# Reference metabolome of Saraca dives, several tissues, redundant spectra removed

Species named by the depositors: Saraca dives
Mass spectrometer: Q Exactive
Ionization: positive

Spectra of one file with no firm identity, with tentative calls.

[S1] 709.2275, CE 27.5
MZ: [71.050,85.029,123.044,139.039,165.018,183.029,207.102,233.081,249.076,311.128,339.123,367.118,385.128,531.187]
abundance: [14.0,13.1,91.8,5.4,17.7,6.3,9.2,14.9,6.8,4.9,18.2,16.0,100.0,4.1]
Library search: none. Ranked ion formulas (unconfirmed): C40H37O12+, score 0.59. Top candidate: [M+H]+ of C40H36O12. Under C40H37O12+: fragment formulas: 385.128 C21H21O7+, 367.118 C21H19O6+, 339.123 C20H19O5+, 311.128 C19H19O4+, 249.076 C13H13O5+, 233.081 C13H13O4+, 207.102 C12H15O3+, 183.029 C8H7O5+, 165.018 C8H5O4+, 139.039 C7H7O3+, 123.044 C7H7O2+, 85.029 C4H5O2+, 71.050 C4H7O+.

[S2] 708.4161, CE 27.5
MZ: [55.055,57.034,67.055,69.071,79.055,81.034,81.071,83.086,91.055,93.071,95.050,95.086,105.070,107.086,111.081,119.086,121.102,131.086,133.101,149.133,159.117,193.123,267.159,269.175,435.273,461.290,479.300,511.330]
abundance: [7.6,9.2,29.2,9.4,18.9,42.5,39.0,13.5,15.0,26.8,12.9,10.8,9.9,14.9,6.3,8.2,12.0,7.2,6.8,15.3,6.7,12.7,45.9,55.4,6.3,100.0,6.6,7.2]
label: ["C4H7+","C3H5O+","C5H7+","C5H9+","C6H7+","C5H5O+","C6H9+","C6H11+","C7H7+","C7H9+","C6H7O+","C7H11+","C8H9+","C8H11+","C7H11O+","C9H11+","C9H13+","C10H11+","C10H13+","C11H17+","C12H15+","C12H17O2+","C15H23O4+","C15H25O4+",null,null,null,null]
Best ion formula, uncertain: C34H62NO14+.

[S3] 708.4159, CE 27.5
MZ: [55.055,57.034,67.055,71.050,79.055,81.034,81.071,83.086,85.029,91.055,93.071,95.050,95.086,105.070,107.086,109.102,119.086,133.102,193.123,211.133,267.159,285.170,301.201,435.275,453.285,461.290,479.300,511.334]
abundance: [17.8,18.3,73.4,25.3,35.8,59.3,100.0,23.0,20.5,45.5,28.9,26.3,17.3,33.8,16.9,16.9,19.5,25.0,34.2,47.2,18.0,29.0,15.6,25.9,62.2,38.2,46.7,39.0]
label: ["C4H7+","C3H5O+","C5H7+","C4H7O+","C6H7+","C5H5O+","C6H9+","C6H11+","C4H5O2+","C7H7+","C7H9+","C6H7O+","C7H11+","C8H9+","C8H11+","C8H13+","C9H11+","C10H13+","C12H17O2+","C12H19O3+","C15H23O4+","C15H25O5+","C16H29O5+",null,"C25H41O7+",null,null,null]
Ion C34H62NO14+, likely [M+NH4]+ of C34H58O14; structure open.

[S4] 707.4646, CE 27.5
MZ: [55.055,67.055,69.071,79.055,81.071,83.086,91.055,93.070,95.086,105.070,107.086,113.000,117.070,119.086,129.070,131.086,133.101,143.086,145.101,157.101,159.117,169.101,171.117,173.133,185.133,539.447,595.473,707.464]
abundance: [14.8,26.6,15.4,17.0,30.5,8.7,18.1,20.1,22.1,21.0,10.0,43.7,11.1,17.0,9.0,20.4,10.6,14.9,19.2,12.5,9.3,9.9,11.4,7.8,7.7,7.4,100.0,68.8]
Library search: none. Formula: undetermined. Small ions: 173.133 C13H17+, 171.117 C13H15+, 169.101 C13H13+, 159.117 C12H15+, 157.101 C12H13+, 145.101 C11H13+, 143.086 C11H11+, 133.101 C10H13+, 131.086 C10H11+, 129.070 C10H9+, 119.086 C9H11+, 117.070 C9H9+, 107.086 C8H11+, 105.070 C8H9+, 95.086 C7H11+, 93.070 C7H9+, 91.055 C7H7+. Possible markers: 91.055 (benzyl or tropylium).

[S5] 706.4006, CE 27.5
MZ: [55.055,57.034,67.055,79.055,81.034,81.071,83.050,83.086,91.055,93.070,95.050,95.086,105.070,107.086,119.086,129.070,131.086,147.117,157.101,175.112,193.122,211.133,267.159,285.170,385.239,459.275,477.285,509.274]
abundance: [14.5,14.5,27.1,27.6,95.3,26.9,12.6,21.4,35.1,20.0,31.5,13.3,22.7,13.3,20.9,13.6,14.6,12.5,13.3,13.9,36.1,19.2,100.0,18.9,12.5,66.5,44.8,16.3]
label: ["C4H7+","C3H5O+","C5H7+","C6H7+","C5H5O+","C6H9+","C5H7O+","C6H11+","C7H7+","C7H9+","C6H7O+","C7H11+","C8H9+","C8H11+","C9H11+","C10H9+","C10H11+","C11H15+","C12H13+","C12H15O+","C12H17O2+","C12H19O3+","C15H23O4+","C15H25O5+","C24H33O4+",null,null,null]
Ion C34H60NO14+, likely [M+NH4]+ of C34H56O14; structure open.

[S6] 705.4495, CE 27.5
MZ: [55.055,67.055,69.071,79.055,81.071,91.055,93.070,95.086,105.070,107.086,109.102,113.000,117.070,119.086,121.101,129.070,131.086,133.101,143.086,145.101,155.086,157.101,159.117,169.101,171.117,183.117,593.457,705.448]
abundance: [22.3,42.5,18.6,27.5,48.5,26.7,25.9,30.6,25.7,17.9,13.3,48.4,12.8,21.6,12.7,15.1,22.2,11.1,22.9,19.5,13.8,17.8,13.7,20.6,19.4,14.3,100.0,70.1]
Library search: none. Formula: undetermined. Small ions: 171.117 C13H15+, 169.101 C13H13+, 159.117 C12H15+, 157.101 C12H13+, 155.086 C12H11+, 145.101 C11H13+, 143.086 C11H11+, 133.101 C10H13+, 131.086 C10H11+, 129.070 C10H9+, 121.101 C9H13+, 119.086 C9H11+, 117.070 C9H9+, 109.102 C8H13+, 107.086 C8H11+, 105.070 C8H9+, 95.086 C7H11+, 93.070 C7H9+, 91.055 C7H7+. Possible markers: 91.055 (benzyl or tropylium).

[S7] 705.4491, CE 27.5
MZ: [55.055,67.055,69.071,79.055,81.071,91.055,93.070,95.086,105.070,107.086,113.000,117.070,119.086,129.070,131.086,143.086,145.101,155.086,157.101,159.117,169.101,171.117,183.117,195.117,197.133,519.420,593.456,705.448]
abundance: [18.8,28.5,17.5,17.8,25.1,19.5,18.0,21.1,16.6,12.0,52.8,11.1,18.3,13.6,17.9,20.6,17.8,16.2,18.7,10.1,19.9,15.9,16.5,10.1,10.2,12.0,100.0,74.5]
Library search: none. Ranked ion formulas (unconfirmed): C40H66O8P+, score 0.44. Small ions: 171.117 C13H15+, 169.101 C13H13+, 159.117 C12H15+, 157.101 C12H13+, 155.086 C12H11+, 145.101 C11H13+, 143.086 C11H11+, 131.086 C10H11+, 129.070 C10H9+, 119.086 C9H11+, 117.070 C9H9+, 107.086 C8H11+, 105.070 C8H9+, 95.086 C7H11+, 93.070 C7H9+, 91.055 C7H7+. Possible markers: 91.055 (benzyl or tropylium).

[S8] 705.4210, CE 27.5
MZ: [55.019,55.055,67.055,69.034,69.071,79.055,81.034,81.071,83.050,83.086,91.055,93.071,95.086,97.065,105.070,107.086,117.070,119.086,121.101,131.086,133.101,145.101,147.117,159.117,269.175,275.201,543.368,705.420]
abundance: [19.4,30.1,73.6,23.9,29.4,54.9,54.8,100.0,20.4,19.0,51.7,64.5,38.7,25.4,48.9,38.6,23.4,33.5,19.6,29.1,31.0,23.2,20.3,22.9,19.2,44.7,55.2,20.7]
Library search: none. Formula: undetermined. Losses from the precursor: C6H10O5 to 543.368. Small ions: 159.117 C12H15+, 147.117 C11H15+, 145.101 C11H13+, 133.101 C10H13+, 131.086 C10H11+, 121.101 C9H13+, 119.086 C9H11+, 117.070 C9H9+, 107.086 C8H11+, 105.070 C8H9+, 97.065 C6H9O+, 95.086 C7H11+, 93.071 C7H9+.

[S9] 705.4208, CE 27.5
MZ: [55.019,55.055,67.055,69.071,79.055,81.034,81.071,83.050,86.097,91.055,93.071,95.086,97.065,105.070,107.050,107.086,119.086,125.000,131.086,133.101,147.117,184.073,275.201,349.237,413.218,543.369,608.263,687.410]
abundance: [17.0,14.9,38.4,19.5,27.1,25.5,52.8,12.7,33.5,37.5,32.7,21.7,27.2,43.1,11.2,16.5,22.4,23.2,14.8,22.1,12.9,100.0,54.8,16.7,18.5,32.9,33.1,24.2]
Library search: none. Formula: undetermined. Losses from the precursor: H2O to 687.410, C6H10O5 to 543.369. Small ions: 147.117 C11H15+, 133.101 C10H13+, 131.086 C10H11+, 119.086 C9H11+, 107.086 C8H11+, 107.050 C7H7O+, 105.070 C8H9+, 97.065 C6H9O+, 95.086 C7H11+, 93.071 C7H9+, 91.055 C7H7+, 86.097 C5H12N+. Possible markers: 91.055 (benzyl or tropylium).

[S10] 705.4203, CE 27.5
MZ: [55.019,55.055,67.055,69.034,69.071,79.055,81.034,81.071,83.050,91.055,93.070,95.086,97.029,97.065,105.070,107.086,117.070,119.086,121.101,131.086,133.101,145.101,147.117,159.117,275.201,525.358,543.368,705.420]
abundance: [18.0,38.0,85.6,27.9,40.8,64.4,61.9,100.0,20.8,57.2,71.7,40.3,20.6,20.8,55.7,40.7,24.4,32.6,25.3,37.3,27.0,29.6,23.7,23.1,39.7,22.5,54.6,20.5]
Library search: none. Formula: undetermined. Losses from the precursor: C6H10O5 to 543.368, C6H12O6 to 525.358. Small ions: 159.117 C12H15+, 147.117 C11H15+, 145.101 C11H13+, 133.101 C10H13+, 131.086 C10H11+, 121.101 C9H13+, 119.086 C9H11+, 117.070 C9H9+, 107.086 C8H11+, 105.070 C8H9+, 97.065 C6H9O+, 97.029 C5H5O2+, 95.086 C7H11+, 93.070 C7H9+, 91.055 C7H7+. Possible markers: 91.055 (benzyl or tropylium).

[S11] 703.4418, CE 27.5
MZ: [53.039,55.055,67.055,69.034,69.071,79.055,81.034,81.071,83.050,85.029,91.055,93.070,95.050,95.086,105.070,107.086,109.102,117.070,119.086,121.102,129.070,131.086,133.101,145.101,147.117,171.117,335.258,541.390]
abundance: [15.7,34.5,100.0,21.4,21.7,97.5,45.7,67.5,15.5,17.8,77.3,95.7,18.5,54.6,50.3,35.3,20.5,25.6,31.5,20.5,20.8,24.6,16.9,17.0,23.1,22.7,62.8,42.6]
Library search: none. Formula: undetermined. Losses from the precursor: C6H10O5 to 541.390. Small ions: 171.117 C13H15+, 147.117 C11H15+, 145.101 C11H13+, 133.101 C10H13+, 131.086 C10H11+, 129.070 C10H9+, 121.102 C9H13+, 119.086 C9H11+, 117.070 C9H9+, 109.102 C8H13+, 107.086 C8H11+, 105.070 C8H9+, 95.086 C7H11+, 95.050 C6H7O+, 93.070 C7H9+, 91.055 C7H7+, 85.029 C4H5O2+. Possible markers: 91.055 (benzyl or tropylium).

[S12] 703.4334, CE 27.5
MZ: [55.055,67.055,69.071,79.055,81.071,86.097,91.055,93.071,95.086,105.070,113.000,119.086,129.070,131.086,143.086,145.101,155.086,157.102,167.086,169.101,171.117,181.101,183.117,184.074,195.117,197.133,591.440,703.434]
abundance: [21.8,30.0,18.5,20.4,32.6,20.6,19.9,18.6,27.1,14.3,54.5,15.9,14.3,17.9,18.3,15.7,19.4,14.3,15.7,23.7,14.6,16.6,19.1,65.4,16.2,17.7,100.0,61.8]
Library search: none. Formula: undetermined. Small ions: 171.117 C13H15+, 169.101 C13H13+, 167.086 C13H11+, 157.102 C12H13+, 155.086 C12H11+, 145.101 C11H13+, 143.086 C11H11+, 131.086 C10H11+, 129.070 C10H9+, 119.086 C9H11+, 105.070 C8H9+, 95.086 C7H11+, 91.055 C7H7+, 86.097 C5H12N+. Possible markers: 91.055 (benzyl or tropylium).

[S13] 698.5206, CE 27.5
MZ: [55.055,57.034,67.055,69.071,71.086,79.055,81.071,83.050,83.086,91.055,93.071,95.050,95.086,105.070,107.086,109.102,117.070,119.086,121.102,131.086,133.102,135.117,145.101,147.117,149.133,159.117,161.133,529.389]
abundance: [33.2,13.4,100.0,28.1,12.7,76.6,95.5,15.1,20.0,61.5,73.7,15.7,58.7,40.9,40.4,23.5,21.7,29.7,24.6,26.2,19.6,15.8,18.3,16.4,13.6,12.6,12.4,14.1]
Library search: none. Formula: undetermined. Small ions: 161.133 C12H17+, 159.117 C12H15+, 149.133 C11H17+, 147.117 C11H15+, 145.101 C11H13+, 135.117 C10H15+, 133.102 C10H13+, 131.086 C10H11+, 121.102 C9H13+, 119.086 C9H11+, 117.070 C9H9+, 109.102 C8H13+, 107.086 C8H11+, 105.070 C8H9+, 95.086 C7H11+, 95.050 C6H7O+, 93.071 C7H9+, 91.055 C7H7+. Possible markers: 91.055 (benzyl or tropylium).

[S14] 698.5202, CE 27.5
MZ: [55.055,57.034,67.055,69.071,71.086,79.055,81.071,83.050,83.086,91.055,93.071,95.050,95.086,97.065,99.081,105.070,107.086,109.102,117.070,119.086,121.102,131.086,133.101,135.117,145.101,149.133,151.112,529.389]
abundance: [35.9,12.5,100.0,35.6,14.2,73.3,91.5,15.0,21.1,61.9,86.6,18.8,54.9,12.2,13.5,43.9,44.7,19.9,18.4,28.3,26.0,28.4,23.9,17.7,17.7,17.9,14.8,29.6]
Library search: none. Formula: undetermined. Small ions: 151.112 C10H15O+, 149.133 C11H17+, 145.101 C11H13+, 135.117 C10H15+, 133.101 C10H13+, 131.086 C10H11+, 121.102 C9H13+, 119.086 C9H11+, 117.070 C9H9+, 109.102 C8H13+, 107.086 C8H11+, 105.070 C8H9+, 99.081 C6H11O+, 97.065 C6H9O+, 95.086 C7H11+, 95.050 C6H7O+, 93.071 C7H9+, 91.055 C7H7+. Possible markers: 91.055 (benzyl or tropylium).

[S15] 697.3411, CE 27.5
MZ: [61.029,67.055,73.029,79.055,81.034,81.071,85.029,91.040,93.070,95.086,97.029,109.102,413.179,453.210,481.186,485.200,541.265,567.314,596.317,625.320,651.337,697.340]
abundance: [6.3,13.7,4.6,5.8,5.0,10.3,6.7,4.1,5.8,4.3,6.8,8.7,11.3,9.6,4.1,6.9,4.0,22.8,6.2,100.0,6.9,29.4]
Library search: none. Formula: undetermined. Small ions: 109.102 C8H13+, 97.029 C5H5O2+, 93.070 C7H9+.

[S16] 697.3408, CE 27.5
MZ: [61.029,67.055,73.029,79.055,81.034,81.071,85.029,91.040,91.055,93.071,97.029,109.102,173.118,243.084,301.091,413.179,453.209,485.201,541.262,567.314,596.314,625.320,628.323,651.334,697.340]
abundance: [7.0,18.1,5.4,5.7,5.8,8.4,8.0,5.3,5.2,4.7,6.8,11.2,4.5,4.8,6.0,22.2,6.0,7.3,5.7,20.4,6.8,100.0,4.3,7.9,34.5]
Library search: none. Formula: undetermined. Small ions: 109.102 C8H13+, 97.029 C5H5O2+, 91.055 C7H7+, 91.040 C3H7O3+.

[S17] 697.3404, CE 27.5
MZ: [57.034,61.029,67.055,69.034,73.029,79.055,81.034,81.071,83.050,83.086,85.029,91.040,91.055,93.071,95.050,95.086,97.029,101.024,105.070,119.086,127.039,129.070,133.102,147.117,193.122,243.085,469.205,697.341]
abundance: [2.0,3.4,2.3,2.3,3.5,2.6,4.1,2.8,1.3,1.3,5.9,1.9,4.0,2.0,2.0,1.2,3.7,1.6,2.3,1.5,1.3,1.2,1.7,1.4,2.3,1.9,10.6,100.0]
label: ["C3H5O+","C2H5O2+","C5H7+","C4H5O+","C3H5O2+","C6H7+","C5H5O+","C6H9+","C5H7O+","C6H11+","C4H5O2+","C3H7O3+","C7H7+","C7H9+","C6H7O+","C7H11+","C5H5O2+","C4H5O3+","C8H9+","C9H11+","C6H7O3+","C10H9+","C10H13+","C11H15+","C12H17O2+","C9H16NaO6+","C21H34NaO10+","C33H54NaO14+ (precursor)"]
Tentatively the lipid MGDG 24:4;O4 (C33H54O14, [M+Na]+).

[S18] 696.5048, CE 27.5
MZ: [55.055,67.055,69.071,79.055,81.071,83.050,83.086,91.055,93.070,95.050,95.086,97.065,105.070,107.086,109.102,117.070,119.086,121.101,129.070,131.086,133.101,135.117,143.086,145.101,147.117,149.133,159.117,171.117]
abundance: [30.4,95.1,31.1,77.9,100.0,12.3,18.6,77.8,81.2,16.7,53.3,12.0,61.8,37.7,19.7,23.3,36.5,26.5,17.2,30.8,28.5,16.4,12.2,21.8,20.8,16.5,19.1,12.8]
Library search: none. Formula: undetermined. Small ions: 171.117 C13H15+, 159.117 C12H15+, 149.133 C11H17+, 147.117 C11H15+, 145.101 C11H13+, 143.086 C11H11+, 135.117 C10H15+, 133.101 C10H13+, 131.086 C10H11+, 129.070 C10H9+, 121.101 C9H13+, 119.086 C9H11+, 117.070 C9H9+, 109.102 C8H13+, 107.086 C8H11+, 105.070 C8H9+, 97.065 C6H9O+, 95.086 C7H11+, 95.050 C6H7O+, 93.070 C7H9+, 91.055 C7H7+, 83.050 C5H7O+. Possible markers: 91.055 (benzyl or tropylium).

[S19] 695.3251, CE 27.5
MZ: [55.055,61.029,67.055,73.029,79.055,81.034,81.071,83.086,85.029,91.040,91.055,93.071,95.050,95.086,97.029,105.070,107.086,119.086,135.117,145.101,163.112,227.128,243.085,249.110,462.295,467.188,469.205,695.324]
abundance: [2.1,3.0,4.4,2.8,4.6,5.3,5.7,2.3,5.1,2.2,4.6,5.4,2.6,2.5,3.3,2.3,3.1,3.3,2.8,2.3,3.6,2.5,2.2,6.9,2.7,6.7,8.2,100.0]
label: ["C4H7+","C2H5O2+","C5H7+","C3H5O2+","C6H7+","C5H5O+","C6H9+","C6H11+","C4H5O2+","C3H7O3+","C7H7+","C7H9+","C6H7O+","C7H11+","C5H5O2+","C8H9+","C8H11+","C9H11+","C10H15+","C11H13+","C11H15O+","C12H19O4+","C9H16NaO6+","C12H18NaO4+","C25H43NaO6+•","C21H32NaO10+","C21H34NaO10+","C33H52NaO14+ (precursor)"]
Best ion formula, uncertain: C33H52NaO14+.
